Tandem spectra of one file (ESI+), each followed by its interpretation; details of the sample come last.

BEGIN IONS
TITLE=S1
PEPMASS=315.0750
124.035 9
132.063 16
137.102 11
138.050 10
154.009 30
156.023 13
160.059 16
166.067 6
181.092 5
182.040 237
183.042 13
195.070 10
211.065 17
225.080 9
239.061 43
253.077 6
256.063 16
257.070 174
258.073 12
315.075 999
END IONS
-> Ranked ion formulas (unconfirmed): C11H15N4O5S+ (score 0.10, explains 71%). RT = 0.3 min

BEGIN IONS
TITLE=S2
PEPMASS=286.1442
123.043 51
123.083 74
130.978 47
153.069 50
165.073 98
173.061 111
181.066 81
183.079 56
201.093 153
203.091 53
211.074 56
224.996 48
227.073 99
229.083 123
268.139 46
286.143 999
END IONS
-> Tentative composition C17H20NO3+. RT = 0.4 min

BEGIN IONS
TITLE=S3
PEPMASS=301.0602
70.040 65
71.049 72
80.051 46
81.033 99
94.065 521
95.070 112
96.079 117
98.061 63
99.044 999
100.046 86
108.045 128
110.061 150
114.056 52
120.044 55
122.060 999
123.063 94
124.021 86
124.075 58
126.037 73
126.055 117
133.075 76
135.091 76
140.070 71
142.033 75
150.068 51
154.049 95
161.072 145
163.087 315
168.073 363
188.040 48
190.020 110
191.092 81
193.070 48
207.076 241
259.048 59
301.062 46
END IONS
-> Tentatively Tazobactam, CC1(Cn2ccnn2)C(C(=O)O)N2C(=O)CC2S1(=O)=O (C10H12N4O5S, [M+H]+). Likely class: Carboxylic acids and derivatives. RT = 0.6 min.
Ranked candidates for C10H12N4O5S [M+H]+: 65% Tazobactam, CC1(Cn2ccnn2)C(C(=O)O)N2C(=O)CC2S1(=O)=O; 5% CC1(n2ccnn2)CS(=O)(=O)C2CC(=O)N2C1C(=O)O; 4% CC(C1C(C(=O)O)N2C(=O)CC2S1(=O)=O)n1ccnn1; 26% not listed
Peaks: m/z 301.062 precursor; m/z 207.076 C10H11N2O3+ loss of H2N2O2S; m/z 191.092 C9H11N4O+ loss of CH2O4S; m/z 190.020 C9H6N2OS+•; m/z 163.087 C9H11N2O+ loss of CH2N2O4S; m/z 161.072 C9H9N2O+ loss of CH4N2O4S; m/z 135.091 C8H11N2+ loss of C2H2N2O5S; m/z 126.055 C6H8NO2+ loss of C4H5N3O3S; m/z 126.037 C6H8NS+ loss of C4H5N3O5; m/z 124.075 C7H10NO+ loss of C3H3N3O4S; m/z 124.021 C6H6NS+ loss of C4H7N3O5; m/z 122.060 C7H8NO+ loss of C3H5N3O4S; m/z 120.044 C7H6NO+ loss of C3H7N3O4S; m/z 110.061 C6H8NO+ loss of C4H5N3O4S; m/z 108.045 C6H6NO+ loss of C4H7N3O4S; m/z 99.044 C5H7O2+; m/z 98.061 C5H8NO+; m/z 94.065 C6H8N+; m/z 81.033 C5H5O+; m/z 71.049 C4H7O+

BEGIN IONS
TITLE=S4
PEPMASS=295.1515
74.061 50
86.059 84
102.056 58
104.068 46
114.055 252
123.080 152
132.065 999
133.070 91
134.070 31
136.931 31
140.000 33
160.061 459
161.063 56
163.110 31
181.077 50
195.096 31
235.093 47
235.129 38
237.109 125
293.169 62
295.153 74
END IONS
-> Low-mass fragments fit 160.061 C6H10NO4+, 132.065 C5H10NO3+, 114.055 C5H8NO2+. RT = 0.7 min

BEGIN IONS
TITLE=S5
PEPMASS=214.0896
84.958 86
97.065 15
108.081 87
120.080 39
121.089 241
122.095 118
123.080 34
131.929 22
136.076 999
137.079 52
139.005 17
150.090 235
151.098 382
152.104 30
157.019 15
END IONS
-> Tentative composition C10H16NO2S+. The call may need more than this one scan. RT = 0.8 min.
Ranked candidates for C10H15NO2S [M+H]+: 33% 4-methoxy-3,5-dimethyl-2-(methylsulfinylmethyl)pyridine, COc1c(C)cnc(CS(C)=O)c1C; 67% not listed
Peaks: m/z 151.098 C9H13NO+•; m/z 136.076 C8H10NO+ loss of C2H6OS; m/z 121.089 C8H11N+•; m/z 108.081 C7H10N+ loss of C3H6O2S

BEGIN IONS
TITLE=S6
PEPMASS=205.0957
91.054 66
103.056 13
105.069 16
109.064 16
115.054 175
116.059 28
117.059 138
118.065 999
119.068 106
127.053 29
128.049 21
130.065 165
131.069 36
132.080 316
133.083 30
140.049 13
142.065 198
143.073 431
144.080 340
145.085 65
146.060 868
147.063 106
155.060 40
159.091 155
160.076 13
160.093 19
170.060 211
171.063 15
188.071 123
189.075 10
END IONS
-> Mass differences fit CH2O2 to 159.091, C2H5NO2 to 130.065. Low-mass fragments fit 142.065 C10H8N+, 132.080 C9H10N+, 130.065 C9H8N+, 118.065 C8H8N+, 115.054 C9H7+. Often a marker: 130.065 (indole methylene); isomers are possible. RT = 0.9 min

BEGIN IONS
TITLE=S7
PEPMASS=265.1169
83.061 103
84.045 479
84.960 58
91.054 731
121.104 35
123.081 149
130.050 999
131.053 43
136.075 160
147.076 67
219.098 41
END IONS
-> [M+H]+ of C13H16N2O4, probably Phenylacetylglutamine, NC(=O)CCC(NC(=O)Cc1ccccc1)C(=O)O. Likely class: Carboxylic acids and derivatives. RT = 1.9 min.
Ranked candidates for C13H16N2O4 [M+H]+: 90% Phenylacetylglutamine, NC(=O)CCC(NC(=O)Cc1ccccc1)C(=O)O; 10% not listed
Peaks: m/z 147.076 C5H11N2O3+ (*NC(CCC(N)=O)C(=O)O); m/z 136.075 C8H10NO+ (*NC(=O)Cc1ccccc1); m/z 130.050 C5H8NO3+ (*C(CCC(N)=O)C(=O)O); m/z 91.054 C7H7+ benzyl/tropylium; m/z 84.045 C4H6NO+ loss of C9H11NO3; m/z 83.061 C4H7N2+ loss of C9H10O4

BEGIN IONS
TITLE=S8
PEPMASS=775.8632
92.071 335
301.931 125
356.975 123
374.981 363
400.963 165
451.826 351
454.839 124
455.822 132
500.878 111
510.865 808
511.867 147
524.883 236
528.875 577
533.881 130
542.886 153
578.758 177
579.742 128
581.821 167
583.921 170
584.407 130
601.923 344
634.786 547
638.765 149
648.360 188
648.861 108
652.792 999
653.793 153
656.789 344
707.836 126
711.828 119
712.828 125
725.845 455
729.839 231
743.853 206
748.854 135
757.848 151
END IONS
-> Mass differences fit HCN to 748.854. Low-mass fragments fit 92.071 C3H10NO2+. RT = 2.2 min

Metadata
Species: Homo sapiens
Instrument: maXis
Preparation in this study: Plasma extracted with methanol, resuspended in 50% methanol; RP-HPLC C18 column, LC-MS/MS on maXis.
Run details: extract: methanol, resuspended in 50% methanol; material: plasma; dose: 1x dilution; method: RP-HPLC C18, LC-MS/MS, maXis
Title: HE test - plasma - untargeted MS
Repository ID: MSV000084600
